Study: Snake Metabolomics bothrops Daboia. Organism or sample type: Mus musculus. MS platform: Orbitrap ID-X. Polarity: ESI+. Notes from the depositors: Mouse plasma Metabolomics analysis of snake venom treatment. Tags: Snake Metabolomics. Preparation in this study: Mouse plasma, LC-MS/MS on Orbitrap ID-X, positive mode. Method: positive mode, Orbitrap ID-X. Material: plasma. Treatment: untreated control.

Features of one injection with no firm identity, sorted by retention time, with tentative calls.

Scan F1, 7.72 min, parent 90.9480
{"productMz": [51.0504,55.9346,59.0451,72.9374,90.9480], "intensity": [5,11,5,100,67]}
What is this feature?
Likely inorganic or metal-containing ion. A better scan would help confirm this.

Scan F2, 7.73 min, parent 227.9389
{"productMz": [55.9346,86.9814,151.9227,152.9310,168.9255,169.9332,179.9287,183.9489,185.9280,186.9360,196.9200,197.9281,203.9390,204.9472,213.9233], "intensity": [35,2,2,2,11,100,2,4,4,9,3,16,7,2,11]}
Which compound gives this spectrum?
Likely inorganic or metal-containing ion.

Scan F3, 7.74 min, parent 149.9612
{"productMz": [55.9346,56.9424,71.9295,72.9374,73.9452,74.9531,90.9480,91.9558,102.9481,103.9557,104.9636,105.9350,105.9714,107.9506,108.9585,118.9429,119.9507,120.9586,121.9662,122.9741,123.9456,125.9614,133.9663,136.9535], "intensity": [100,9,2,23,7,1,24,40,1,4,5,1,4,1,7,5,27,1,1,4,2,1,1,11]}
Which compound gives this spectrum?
Likely inorganic or metal-containing ion.

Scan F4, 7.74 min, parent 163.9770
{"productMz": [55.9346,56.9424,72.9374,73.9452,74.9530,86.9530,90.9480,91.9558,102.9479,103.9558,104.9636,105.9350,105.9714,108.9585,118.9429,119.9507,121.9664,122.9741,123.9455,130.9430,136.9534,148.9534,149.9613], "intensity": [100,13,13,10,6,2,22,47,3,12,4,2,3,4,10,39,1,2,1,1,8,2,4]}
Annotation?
Likely inorganic or metal-containing ion.

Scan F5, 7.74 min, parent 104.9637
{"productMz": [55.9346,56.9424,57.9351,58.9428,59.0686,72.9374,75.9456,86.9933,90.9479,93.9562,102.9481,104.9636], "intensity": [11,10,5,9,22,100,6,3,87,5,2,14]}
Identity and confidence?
Likely inorganic or metal-containing ion.

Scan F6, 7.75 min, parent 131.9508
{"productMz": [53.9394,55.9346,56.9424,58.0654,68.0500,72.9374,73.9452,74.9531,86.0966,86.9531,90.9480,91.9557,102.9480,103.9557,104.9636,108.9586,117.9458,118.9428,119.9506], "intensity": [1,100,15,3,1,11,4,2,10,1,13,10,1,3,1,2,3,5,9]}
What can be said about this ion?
Likely inorganic or metal-containing ion.

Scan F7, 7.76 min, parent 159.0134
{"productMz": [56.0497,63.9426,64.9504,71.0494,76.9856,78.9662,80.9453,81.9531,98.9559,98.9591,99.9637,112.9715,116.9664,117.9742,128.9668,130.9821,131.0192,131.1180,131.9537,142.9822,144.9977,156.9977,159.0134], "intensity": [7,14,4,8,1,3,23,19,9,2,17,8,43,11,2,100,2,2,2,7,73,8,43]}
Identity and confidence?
Likely inorganic or metal-containing ion.

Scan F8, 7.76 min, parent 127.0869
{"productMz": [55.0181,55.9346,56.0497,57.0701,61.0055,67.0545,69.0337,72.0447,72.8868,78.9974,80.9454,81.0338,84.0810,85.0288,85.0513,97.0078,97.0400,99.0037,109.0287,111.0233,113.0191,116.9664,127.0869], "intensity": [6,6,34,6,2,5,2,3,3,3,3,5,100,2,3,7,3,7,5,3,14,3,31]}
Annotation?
Likely formula C6H10N2O ([M+H]+, ion C6H11N2O+).
Ranked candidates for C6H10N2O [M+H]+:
0.14 C=CC1NC(=O)NC1C (in silico)
0.11 4-ethyl-5,6-dihydro-1H-pyrimidin-2-one, CCC1=NC(=O)NCC1
0.06 5-ethyl-3,4-dihydro-1H-pyrimidin-2-one, CCC1=CNC(=O)NC1
0.04 5,6-dimethyl-3,4-dihydro-1H-pyrimidin-2-one, CC1=C(C)NC(=O)NC1
0.03 3,3a,4,5,6,6a-hexahydro-1H-cyclopenta[d]imidazol-2-one, O=C1NC2CCCC2N1
0.62 something else
Assigned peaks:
m/z 55.0181 C3H3O+ (loss of C3H8N2)
m/z 56.0497 C3H6N+ (loss of C3H5NO)
m/z 57.0701 C4H9+ (loss of C2H2N2O)
m/z 67.0545 C5H7+ (loss of CH4N2O)
m/z 81.0338 C5H5O+ (loss of CH6N2)
m/z 84.0810 C5H10N+ (loss of HNCO)
m/z 127.0869 precursor

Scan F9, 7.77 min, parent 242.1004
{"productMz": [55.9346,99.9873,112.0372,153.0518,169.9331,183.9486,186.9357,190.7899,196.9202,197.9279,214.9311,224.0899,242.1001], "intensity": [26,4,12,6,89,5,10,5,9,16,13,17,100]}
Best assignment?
The ion is C9H17NNaO5+. This ion alone may not settle the call. Much of the strong signal is not assigned to this ion.

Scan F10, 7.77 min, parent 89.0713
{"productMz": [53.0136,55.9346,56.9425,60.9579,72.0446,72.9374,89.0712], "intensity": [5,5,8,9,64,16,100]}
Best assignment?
Likely formula C3H8N2O ([M+H]+, ion C3H9N2O+).
Ranked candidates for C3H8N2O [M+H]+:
0.15 1,1-Dimethylurea, CN(C)C(N)=O
0.08 ethylurea, CCNC(N)=O
0.06 alaninamide, CC(N)C(N)=O
0.05 beta-alaninamide, NCCC(N)=O
0.66 something else
Assigned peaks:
m/z 72.0446 C3H6NO+ (loss of NH3)
m/z 89.0712 precursor

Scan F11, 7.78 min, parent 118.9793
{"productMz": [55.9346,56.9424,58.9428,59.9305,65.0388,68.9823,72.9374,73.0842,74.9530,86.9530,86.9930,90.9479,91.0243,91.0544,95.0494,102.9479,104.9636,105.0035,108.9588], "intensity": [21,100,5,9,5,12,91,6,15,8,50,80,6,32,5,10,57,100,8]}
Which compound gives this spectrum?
Probably not a sample metabolite as such: iron adduct ion, FeC2H7O2+.

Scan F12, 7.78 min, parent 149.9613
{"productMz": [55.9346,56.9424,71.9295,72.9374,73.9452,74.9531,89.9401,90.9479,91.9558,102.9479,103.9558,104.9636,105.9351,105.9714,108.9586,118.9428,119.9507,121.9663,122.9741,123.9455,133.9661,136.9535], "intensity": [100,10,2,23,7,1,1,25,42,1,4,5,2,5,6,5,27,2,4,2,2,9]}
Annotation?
Likely inorganic or metal-containing ion.

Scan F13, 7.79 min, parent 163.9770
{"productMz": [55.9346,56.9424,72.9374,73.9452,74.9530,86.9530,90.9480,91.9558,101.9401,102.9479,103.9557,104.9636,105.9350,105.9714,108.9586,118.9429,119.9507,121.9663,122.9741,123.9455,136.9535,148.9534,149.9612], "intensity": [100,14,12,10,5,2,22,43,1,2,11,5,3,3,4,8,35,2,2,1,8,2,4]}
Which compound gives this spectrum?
Likely inorganic or metal-containing ion.

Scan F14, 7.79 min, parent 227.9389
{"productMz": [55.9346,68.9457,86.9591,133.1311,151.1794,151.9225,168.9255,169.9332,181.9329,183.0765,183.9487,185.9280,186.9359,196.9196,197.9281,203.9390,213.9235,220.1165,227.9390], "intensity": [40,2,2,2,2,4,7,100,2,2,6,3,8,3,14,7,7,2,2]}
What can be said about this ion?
Likely inorganic or metal-containing ion.

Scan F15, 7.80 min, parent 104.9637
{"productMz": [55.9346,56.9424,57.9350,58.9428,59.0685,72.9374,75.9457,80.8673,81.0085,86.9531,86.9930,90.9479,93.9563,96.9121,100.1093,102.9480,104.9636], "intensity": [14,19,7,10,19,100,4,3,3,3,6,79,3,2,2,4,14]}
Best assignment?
Likely inorganic or metal-containing ion.

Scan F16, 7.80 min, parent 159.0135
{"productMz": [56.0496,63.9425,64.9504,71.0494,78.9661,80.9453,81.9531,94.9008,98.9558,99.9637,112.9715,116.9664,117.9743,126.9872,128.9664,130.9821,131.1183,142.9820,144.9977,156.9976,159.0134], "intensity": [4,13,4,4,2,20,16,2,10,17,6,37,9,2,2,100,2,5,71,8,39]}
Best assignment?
Likely inorganic or metal-containing ion.

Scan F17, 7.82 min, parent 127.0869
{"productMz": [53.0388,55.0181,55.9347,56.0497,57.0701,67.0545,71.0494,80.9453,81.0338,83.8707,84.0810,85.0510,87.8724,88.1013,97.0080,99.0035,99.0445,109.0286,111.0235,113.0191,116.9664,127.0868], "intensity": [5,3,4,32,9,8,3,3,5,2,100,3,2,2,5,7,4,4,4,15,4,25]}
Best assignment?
Likely formula C6H10N2O ([M+H]+, ion C6H11N2O+).
Ranked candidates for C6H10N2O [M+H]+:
0.14 C=CC1NC(=O)NC1C (in silico)
0.11 4-ethyl-5,6-dihydro-1H-pyrimidin-2-one, CCC1=NC(=O)NCC1
0.06 5-ethyl-3,4-dihydro-1H-pyrimidin-2-one, CCC1=CNC(=O)NC1
0.04 5,6-dimethyl-3,4-dihydro-1H-pyrimidin-2-one, CC1=C(C)NC(=O)NC1
0.03 3,3a,4,5,6,6a-hexahydro-1H-cyclopenta[d]imidazol-2-one, O=C1NC2CCCC2N1
0.62 something else
Assigned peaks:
m/z 53.0388 C4H5+ (loss of C2H6N2O)
m/z 56.0497 C3H6N+ (loss of C3H5NO)
m/z 57.0701 C4H9+ (loss of C2H2N2O)
m/z 67.0545 C5H7+ (loss of CH4N2O)
m/z 81.0338 C5H5O+ (loss of CH6N2)
m/z 84.0810 C5H10N+ (loss of HNCO)
m/z 127.0868 precursor

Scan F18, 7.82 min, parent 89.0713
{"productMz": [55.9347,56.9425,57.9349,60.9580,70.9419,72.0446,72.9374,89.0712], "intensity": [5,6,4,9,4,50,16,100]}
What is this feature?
Likely formula C3H8N2O ([M+H]+, ion C3H9N2O+).
Ranked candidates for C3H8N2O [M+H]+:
0.15 1,1-Dimethylurea, CN(C)C(N)=O
0.08 ethylurea, CCNC(N)=O
0.06 alaninamide, CC(N)C(N)=O
0.05 beta-alaninamide, NCCC(N)=O
0.66 something else
Assigned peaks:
m/z 72.0446 C3H6NO+ (loss of NH3)
m/z 89.0712 precursor

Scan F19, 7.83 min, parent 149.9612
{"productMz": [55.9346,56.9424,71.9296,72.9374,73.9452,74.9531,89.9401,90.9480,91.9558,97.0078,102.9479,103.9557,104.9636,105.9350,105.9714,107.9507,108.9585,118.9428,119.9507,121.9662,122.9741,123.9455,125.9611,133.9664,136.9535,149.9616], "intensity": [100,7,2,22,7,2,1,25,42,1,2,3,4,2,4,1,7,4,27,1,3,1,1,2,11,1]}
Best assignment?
Likely inorganic or metal-containing ion.
